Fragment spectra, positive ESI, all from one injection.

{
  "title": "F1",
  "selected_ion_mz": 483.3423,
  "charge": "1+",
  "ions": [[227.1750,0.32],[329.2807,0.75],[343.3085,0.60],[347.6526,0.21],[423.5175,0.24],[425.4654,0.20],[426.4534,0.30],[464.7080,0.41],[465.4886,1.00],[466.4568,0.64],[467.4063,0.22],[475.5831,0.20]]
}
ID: The ion is C29H48NaO4+. A better scan would help confirm this. tR 85.6 min.

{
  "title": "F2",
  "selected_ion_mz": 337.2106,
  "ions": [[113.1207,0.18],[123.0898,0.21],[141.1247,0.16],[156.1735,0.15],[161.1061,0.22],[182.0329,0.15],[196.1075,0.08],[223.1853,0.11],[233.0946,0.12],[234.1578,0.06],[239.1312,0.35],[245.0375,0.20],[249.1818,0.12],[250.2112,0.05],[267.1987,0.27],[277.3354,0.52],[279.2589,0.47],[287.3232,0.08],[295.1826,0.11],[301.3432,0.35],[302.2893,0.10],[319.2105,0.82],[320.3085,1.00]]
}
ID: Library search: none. Formula: undetermined. Low-mass fragments fit 161.1061 C10H13N2+, 156.1735 C10H22N+. tR 84.9 min.

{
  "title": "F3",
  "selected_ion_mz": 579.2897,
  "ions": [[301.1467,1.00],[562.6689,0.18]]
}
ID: Best ion formula, uncertain: C32H44NaO8+. A better scan would help confirm this. Some main peaks are unassigned, so the spectrum may be mixed. tR 86.0 min.

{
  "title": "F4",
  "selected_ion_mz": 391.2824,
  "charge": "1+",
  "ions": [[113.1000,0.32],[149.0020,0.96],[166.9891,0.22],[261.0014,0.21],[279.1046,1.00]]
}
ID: Best ion formula, uncertain: C24H39O4+. Some main peaks are unassigned, so the spectrum may be mixed. tR 85.0 min.

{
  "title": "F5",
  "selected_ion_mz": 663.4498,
  "ions": [[551.3831,0.13],[607.4222,1.00,"C39H60O3P+"],[646.8109,0.10]]
}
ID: [M+H]+ of C42H63O4P, probably Tris(2,4-di-tert-butylphenyl)phosphate, CC(C)(C)c1ccc(OP(=O)(Oc2ccc(C(C)(C)C)cc2C(C)(C)C)Oc2ccc(C(C)(C)C)cc2C(C)(C)C)c(C(C)(C)C)c1. A better scan would help confirm this. tR 85.7 min.
Chance of each structure for C42H63O4P [M+H]+: Tris(2,4-di-tert-butylphenyl)phosphate, CC(C)(C)c1ccc(OP(=O)(Oc2ccc(C(C)(C)C)cc2C(C)(C)C)Oc2ccc(C(C)(C)C)cc2C(C)(C)C)c(C(C)(C)C)c1: 74%; tris(3,5-ditert-butylphenyl) phosphate, CC(C)(C)c1cc(OP(=O)(Oc2cc(C(C)(C)C)cc(C(C)(C)C)c2)Oc2cc(C(C)(C)C)cc(C(C)(C)C)c2)cc(C(C)(C)C)c1: 4%; not listed: 22%

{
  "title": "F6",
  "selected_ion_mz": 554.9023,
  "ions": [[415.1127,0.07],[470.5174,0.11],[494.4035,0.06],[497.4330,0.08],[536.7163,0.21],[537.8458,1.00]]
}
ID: Likely inorganic or metal-containing ion. A better scan would help confirm this. tR 85.5 min.

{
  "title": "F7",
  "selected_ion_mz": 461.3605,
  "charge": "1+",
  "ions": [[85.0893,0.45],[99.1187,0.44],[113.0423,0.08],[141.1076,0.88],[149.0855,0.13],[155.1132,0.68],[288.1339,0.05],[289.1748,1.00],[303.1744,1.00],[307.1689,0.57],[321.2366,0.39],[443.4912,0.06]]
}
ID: Best ion formula, uncertain: C29H49O4+. Another ion of the same compound would help confirm this. Some main peaks are unassigned, so the spectrum may be mixed. tR 85.1 min.

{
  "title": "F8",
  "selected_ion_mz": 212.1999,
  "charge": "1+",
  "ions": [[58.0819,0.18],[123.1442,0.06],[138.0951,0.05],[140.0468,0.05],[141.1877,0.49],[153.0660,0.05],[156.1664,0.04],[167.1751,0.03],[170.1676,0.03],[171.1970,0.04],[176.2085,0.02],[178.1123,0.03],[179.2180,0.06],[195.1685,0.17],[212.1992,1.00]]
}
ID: Best ion formula, uncertain: C13H26NO+. A better scan would help confirm this. tR 85.3 min.

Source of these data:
Organism: Homo sapiens
Mass spectrometer: LTQ Orbitrap Velos
Treatment: mock infection
Time: 48 h
Method: lipidomics, positive mode, HSS T3 column, LTQ Orbitrap Velos
Extract: MPLEx chloroform phase (lipids)
Material: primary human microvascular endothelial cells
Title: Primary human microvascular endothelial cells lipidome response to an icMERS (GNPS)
